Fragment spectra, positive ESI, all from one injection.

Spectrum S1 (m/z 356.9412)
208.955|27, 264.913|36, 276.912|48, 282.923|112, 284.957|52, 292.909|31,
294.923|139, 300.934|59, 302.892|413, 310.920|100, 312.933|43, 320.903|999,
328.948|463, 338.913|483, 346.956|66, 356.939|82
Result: Likely inorganic or metal-containing ion. Estimated probability 0.80. Observed at 0.7 min.

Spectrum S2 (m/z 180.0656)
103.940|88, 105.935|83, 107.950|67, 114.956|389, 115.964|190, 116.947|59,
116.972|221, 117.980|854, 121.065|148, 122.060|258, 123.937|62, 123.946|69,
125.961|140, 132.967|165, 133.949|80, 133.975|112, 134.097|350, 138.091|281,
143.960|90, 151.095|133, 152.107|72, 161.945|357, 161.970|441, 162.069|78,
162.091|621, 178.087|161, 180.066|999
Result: Tentative composition C9H10NO3+. This ion alone may not settle the call. Observed at 1.1 min.

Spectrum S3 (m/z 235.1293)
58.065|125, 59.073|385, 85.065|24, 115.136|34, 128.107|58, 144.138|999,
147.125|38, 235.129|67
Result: Tentative formulas, best first: C9H19N2O5+, score 0.61. Top candidate: [M+H]+ of C9H18N2O5. If C9H19N2O5+: fragment formulas: 144.138 C8H18NO+, 128.107 C7H14NO+, 58.065 C3H8N+. Observed at 1.5 min.

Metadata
Source given for the study: Cyanobacteria
Acquired on: Q Exactive
Preparation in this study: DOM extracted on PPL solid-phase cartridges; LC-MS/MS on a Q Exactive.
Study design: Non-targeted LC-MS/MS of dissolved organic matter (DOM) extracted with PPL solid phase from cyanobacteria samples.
Sample: material: dissolved organic matter PPL extract; extract: PPL solid phase extraction
Title: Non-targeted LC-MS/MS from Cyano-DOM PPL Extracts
